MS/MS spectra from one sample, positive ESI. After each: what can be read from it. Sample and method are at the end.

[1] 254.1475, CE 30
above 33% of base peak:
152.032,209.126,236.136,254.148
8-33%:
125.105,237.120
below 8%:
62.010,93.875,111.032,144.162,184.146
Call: Tentatively 2-amino-5-(5-aminopentylamino)-5-oxopentanoic acid, NCCCCCNC(=O)CCC(N)C(=O)O (C10H21N3O3, [M+Na]+).
Chance of each structure for C10H21N3O3 [M+Na]+: 2-amino-5-(5-aminopentylamino)-5-oxopentanoic acid, NCCCCCNC(=O)CCC(N)C(=O)O 61%; something else 39%
Peak assignments: 125.105 C5H14N2Na+; 152.032 C5H7NNaO3+; 209.126 C9H18N2NaO2+ (CH3NO lost); 254.148 precursor

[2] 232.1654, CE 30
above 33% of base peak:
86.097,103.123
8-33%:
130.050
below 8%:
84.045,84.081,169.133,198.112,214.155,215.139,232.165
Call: [M+H]+ of C10H21N3O3, probably 2-amino-5-(5-aminopentylamino)-5-oxopentanoic acid, NCCCCCNC(=O)CCC(N)C(=O)O. Likely class: Carboxylic acids and derivatives.
Chance of each structure for C10H21N3O3 [M+H]+: 2-amino-5-(5-aminopentylamino)-5-oxopentanoic acid, NCCCCCNC(=O)CCC(N)C(=O)O 74%; something else 26%
Peak assignments: 84.045 C4H6NO+; 84.081 C5H10N+; 86.097 C5H12N+; 103.123 C5H15N2+; 130.050 C5H8NO3+; 169.133 C9H17N2O+ (CH5NO2 lost); 214.155 C10H20N3O2+ (H2O lost); 232.165 precursor

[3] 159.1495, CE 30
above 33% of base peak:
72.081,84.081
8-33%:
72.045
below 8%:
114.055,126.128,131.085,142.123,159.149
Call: Tentatively 4-(4-aminobutylamino)butan-2-one, CC(=O)CCNCCCCN (C8H18N2O, [M+H]+).
Chance of each structure for C8H18N2O [M+H]+: 4-(4-aminobutylamino)butan-2-one, CC(=O)CCNCCCCN 52%; CC(=O)CC(C)NCCCN 8%; something else 40%
Peak assignments: 72.045 C3H6NO+ (C5H13N lost); 72.081 C4H10N+ (C4H9NO lost); 84.081 C5H10N+ (C3H9NO lost); 142.123 C8H16NO+ (NH3 lost); 159.149 precursor
